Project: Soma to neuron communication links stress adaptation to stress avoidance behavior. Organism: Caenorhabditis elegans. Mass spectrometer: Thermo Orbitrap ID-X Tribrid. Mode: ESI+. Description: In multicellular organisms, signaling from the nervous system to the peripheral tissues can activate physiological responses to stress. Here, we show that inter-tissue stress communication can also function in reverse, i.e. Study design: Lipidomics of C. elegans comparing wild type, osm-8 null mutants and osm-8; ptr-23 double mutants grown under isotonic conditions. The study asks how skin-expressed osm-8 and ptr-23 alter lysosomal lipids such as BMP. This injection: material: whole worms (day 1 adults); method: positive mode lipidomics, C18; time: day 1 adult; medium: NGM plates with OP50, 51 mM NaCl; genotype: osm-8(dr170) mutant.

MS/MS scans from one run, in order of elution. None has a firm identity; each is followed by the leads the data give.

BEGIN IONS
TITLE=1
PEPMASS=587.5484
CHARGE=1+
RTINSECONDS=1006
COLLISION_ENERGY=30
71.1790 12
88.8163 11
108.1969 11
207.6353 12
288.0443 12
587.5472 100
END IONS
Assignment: The ion is C36H72N2NaO2+. Another ion of the same compound would help confirm this.

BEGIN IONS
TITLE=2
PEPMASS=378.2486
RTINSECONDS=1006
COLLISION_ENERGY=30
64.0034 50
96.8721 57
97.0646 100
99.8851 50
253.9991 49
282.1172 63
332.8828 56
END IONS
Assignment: Best ion formula, uncertain: C18H36NO7+. This scan alone may not settle the call. Some main peaks are unassigned, so the spectrum may be mixed. The spectrum may be mixed.

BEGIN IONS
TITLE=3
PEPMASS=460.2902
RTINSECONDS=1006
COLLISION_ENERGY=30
59.0602 67
88.1119 100
102.1270 44
110.9827 36
119.0856 82 C9H11+
135.0806 38 C9H11O+
159.0658 93 C7H11O4+
201.0829 44
219.7800 36
240.7604 35
383.3154 70
431.8693 32
END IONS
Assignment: Best ion formula, uncertain: C23H42NO8+. This spectrum alone may not be enough to confirm it. Confidence 0.72. The spectrum may be mixed.

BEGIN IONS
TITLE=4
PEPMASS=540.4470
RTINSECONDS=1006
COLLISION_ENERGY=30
60.0595 14
71.9624 4
88.1122 5
89.0594 18
133.0856 19
177.1128 6
212.1477 4
256.2632 100 C16H34NO+
274.2739 6 C16H36NO2+
283.2631 29 C18H35O2+
284.2953 36
311.2942 72
327.1965 6
343.7887 5
358.8525 4
412.4611 7
END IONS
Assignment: The ion is C28H62NO8+. This scan alone may not settle the call. Confidence 0.97. The spectrum may be mixed.

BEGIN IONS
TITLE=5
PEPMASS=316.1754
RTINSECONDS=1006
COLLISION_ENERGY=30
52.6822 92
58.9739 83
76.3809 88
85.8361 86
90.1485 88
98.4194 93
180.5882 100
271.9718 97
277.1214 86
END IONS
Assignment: Best ion formula, uncertain: C15H26NO6+. Another ion of the same compound would help confirm this. Some main peaks are unassigned, so the spectrum may be mixed. The spectrum may be mixed.

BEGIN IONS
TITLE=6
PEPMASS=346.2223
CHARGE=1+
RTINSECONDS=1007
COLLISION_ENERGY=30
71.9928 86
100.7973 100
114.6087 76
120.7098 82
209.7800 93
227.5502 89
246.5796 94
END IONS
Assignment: Best ion formula, uncertain: C17H32NO6+. This scan alone may not settle the call. Some main peaks are unassigned, so the spectrum may be mixed.

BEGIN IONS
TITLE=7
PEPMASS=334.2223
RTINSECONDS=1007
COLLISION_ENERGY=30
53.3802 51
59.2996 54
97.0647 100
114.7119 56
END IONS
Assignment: The ion is C16H32NO6+. This scan alone may not settle the call. Some main peaks are unassigned, so the spectrum may be mixed. The spectrum may be mixed.

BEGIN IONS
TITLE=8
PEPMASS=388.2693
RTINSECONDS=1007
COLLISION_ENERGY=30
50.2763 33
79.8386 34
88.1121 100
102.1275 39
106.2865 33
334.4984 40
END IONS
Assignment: Best ion formula, uncertain: C20H38NO6+. Another ion of the same compound would help confirm this. Some main peaks are unassigned, so the spectrum may be mixed. The spectrum may be mixed.
